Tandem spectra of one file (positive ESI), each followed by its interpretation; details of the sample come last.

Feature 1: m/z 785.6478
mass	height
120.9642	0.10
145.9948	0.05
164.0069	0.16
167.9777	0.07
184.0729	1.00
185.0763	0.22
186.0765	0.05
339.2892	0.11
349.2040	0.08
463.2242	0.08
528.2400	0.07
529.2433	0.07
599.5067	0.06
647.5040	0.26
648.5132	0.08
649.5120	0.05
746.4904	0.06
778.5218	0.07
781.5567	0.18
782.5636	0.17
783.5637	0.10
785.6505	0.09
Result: Probably SM 40:2;O2, C45H89N2O6P, as [M+H]+. A better scan would help confirm this. Estimated probability 0.82. Retention time: 13.7 min.

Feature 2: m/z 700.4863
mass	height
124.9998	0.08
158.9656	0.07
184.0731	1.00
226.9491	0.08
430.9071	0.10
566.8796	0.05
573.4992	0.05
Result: A weak lead: PC 30:3, C38H70NO8P, [M+H]+. Estimated probability 0.67. Retention time: 13.4 min.

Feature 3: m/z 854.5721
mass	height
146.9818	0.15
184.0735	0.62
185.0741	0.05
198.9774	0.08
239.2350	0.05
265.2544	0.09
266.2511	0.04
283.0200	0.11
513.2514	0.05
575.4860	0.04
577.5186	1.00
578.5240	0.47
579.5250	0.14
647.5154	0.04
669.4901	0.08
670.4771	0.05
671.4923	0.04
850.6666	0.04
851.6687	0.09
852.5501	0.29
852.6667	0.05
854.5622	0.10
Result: Best ion formula, uncertain: C50H81NO8P+. Class: Glycerophospholipids. A better scan would help confirm this. Estimated probability 0.75. Retention time: 12.4 min.
Assigned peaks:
854.5622 precursor
577.5186 C37H69O4+
265.2544 C18H33O+
239.2350 C16H31O+
198.9774 C7H4O5P+

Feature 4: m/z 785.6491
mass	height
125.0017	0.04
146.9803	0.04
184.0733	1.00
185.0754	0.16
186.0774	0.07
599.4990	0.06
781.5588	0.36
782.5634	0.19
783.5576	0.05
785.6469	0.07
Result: Probably SM 40:2;O2, C45H89N2O6P, as [M+H]+. Estimated probability 0.84. Retention time: 13.1 min.

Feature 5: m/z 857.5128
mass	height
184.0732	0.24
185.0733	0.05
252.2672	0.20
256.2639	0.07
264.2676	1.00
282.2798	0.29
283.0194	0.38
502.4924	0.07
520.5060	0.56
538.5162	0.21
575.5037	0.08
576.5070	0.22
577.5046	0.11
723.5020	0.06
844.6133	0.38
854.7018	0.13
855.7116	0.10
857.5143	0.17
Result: Best ion formula, uncertain: C43H79NaO13P+. Another ion of the same compound would help confirm this. Much of the strong signal is not assigned to this ion. Retention time: 12.0 min.

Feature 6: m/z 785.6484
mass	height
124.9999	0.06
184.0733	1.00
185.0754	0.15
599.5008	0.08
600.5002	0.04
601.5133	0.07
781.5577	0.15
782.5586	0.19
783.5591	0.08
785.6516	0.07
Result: Probably SM 40:2;O2, C45H89N2O6P, as [M+H]+. Estimated probability 0.86. Retention time: 12.7 min.

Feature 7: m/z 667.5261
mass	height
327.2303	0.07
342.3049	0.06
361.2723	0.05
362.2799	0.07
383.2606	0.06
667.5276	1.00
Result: Best ion formula, uncertain: C41H72NaO5+. Retention time: 13.2 min.

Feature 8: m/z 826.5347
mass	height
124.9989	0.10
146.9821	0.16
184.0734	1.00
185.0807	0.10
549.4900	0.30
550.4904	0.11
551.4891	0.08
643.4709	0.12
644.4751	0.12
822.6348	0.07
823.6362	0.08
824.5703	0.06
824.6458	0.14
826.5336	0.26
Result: Best ion formula, uncertain: C46H78NNaO8P+. Another ion of the same compound would help confirm this. Estimated probability 0.83. Retention time: 11.9 min.

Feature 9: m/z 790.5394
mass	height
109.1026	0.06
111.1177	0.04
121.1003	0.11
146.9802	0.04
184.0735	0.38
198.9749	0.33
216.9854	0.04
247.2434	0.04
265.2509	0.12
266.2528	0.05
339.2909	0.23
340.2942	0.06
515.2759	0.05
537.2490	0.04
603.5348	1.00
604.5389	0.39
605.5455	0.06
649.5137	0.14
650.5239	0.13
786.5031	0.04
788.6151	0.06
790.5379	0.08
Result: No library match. No confident formula. Neutral losses: C2H8NO4P to 649.5137. Low-mass fragments fit 109.1026 C8H13+. Retention time: 13.0 min.

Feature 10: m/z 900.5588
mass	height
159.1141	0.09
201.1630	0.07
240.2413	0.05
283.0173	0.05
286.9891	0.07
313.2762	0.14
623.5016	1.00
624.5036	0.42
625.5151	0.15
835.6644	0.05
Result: Best ion formula, uncertain: C47H83NO13P+. Estimated probability 0.81. Retention time: 11.8 min.
Assigned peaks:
283.0173 C15H8O4P+
201.1630 C15H21+

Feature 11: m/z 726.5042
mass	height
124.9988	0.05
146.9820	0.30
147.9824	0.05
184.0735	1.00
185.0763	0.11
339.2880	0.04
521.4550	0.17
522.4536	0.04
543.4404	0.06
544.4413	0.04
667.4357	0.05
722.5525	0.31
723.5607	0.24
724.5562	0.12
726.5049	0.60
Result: Probably PC 32:4, C40H72NO8P, as [M+H]+. A better scan would help confirm this. Estimated probability 0.71. Retention time: 12.6 min.
Assigned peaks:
726.5049 precursor
667.4357 C37H64O8P+ (loss of C3H9N)
543.4404 C35H59O4+
522.4536 C32H60NO4+
521.4550 C33H61O4+
339.2880 C21H39O3+

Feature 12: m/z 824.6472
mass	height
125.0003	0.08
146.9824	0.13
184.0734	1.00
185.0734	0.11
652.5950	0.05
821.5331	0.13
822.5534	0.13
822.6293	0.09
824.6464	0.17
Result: Probably PC O-40:4, C48H90NO7P, as [M+H]+. Estimated probability 0.89. Retention time: 12.1 min.
Assigned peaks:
824.6464 precursor
652.5950 C44H78NO2+

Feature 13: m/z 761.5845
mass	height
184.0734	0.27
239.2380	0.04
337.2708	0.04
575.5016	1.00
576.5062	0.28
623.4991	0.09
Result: Best ion formula, uncertain: C42H83NO8P+. What was isolated is the M+1 isotope of that ion. Estimated probability 0.72. Retention time: 12.4 min.

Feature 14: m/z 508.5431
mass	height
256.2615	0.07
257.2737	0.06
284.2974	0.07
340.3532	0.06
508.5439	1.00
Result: Ion C34H70NO+, likely [M+H]+ of C34H69NO; structure open. Estimated probability 0.81. Retention time: 12.5 min.
Assigned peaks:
508.5439 precursor
284.2974 C18H38NO+
256.2615 C16H34NO+
Ranked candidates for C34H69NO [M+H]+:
0.47 N-octadecylhexadecanamide, CCCCCCCCCCCCCCCCCCNC(=O)CCCCCCCCCCCCCCC
0.09 N-hexadecyloctadecanamide, CCCCCCCCCCCCCCCCCC(=O)NCCCCCCCCCCCCCCCC
0.07 N-dodecyldocosanamide, CCCCCCCCCCCCCCCCCCCCCC(=O)NCCCCCCCCCCCC
0.37 not listed

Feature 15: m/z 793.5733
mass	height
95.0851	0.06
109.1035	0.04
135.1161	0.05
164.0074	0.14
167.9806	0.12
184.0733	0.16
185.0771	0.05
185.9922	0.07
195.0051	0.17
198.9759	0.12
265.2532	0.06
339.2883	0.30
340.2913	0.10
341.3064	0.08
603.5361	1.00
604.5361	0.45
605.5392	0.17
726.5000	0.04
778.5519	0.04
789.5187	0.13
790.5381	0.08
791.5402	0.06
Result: Best ion formula, uncertain: C41H82N2O10P+. Another ion of the same compound would help confirm this. Estimated probability 0.52. Retention time: 13.6 min.
Assigned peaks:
726.5000 C40H73NO8P+ (loss of CH9NO2)
339.2883 C21H39O3+
265.2532 C18H33O+
198.9759 C2H4N2O7P+
135.1161 C10H15+
95.0851 C7H11+

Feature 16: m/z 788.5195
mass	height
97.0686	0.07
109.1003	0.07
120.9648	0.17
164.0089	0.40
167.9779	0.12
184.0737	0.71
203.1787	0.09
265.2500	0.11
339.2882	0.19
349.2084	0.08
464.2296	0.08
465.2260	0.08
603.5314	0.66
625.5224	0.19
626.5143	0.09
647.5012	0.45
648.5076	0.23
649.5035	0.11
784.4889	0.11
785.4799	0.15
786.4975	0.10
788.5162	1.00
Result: Best ion formula, uncertain: C43H76NNaO8P+. Estimated probability 0.58. Retention time: 13.6 min.

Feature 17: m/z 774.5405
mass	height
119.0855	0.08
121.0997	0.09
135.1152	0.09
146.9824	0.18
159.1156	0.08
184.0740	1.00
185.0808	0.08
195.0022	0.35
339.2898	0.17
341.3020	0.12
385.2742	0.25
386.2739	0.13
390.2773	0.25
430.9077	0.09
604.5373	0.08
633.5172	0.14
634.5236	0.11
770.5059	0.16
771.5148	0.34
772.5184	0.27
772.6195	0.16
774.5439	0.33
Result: Best ion formula, uncertain: C45H77NO7P+. Class: Glycerophospholipids. Estimated probability 0.74. Retention time: 13.7 min.
Assigned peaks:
774.5439 precursor
341.3020 C21H41O3+
339.2898 C21H39O3+
159.1156 C12H15+
135.1152 C10H15+
121.0997 C9H13+
119.0855 C9H11+

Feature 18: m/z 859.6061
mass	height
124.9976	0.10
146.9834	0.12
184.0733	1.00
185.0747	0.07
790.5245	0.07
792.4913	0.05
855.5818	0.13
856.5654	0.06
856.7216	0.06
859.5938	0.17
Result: Probably PC 42:8, C50H84NO8P, as [M+H]+. What was isolated is the M+1 isotope of that ion. Estimated probability 0.80. Retention time: 14.1 min.

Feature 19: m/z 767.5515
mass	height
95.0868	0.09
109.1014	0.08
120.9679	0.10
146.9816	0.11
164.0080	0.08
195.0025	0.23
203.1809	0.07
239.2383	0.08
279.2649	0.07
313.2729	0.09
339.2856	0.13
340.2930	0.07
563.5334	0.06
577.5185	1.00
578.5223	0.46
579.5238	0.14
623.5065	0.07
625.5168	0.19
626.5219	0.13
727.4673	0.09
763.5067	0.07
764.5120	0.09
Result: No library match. No confident formula. Low-mass fragments fit 109.1014 C8H13+, 95.0868 C7H11+. Retention time: 13.5 min.

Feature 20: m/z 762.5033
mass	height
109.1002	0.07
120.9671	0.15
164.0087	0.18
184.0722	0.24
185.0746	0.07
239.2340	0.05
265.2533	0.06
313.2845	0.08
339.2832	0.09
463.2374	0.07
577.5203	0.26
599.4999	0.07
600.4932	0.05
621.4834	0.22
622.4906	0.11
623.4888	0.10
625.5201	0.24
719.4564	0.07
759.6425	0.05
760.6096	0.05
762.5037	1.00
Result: Best ion formula, uncertain: C41H74NNaO8P+. Class: Glycerophospholipids. Estimated probability 0.75. Retention time: 13.5 min.
Assigned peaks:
762.5037 precursor
719.4564 C39H69NaO8P+ (loss of C2H5N)
625.5201 C39H70NaO4+
621.4834 C39H66NaO4+
265.2533 C18H33O+
164.0087 C2H8NNaO4P+
120.9671 C2H2O4P+

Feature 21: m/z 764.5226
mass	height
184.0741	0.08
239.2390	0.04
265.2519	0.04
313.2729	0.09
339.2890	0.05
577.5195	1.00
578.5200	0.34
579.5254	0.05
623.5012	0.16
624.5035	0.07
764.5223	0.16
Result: Best ion formula, uncertain: C43H75NO8P+. Estimated probability 0.56. Retention time: 12.9 min.
Assigned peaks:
764.5223 precursor
577.5195 C37H69O4+
339.2890 C21H39O3+
313.2729 C19H37O3+
265.2519 C18H33O+
239.2390 C16H31O+

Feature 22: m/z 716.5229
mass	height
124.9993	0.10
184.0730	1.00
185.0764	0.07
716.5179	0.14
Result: Ion C39H75NO8P+, likely [M+H]+ of C39H74NO8P; structure open. Class: Glycerophospholipids. Estimated probability 0.88. Retention time: 12.2 min.

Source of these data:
Species: Homo sapiens
Acquired on: maXis
Run details: extract: ethyl acetate:methanol:water 2:2:1; material: lung tissue; clinical group: cystic fibrosis
Project: Cystic Fibrosis Human lung tissue
Repository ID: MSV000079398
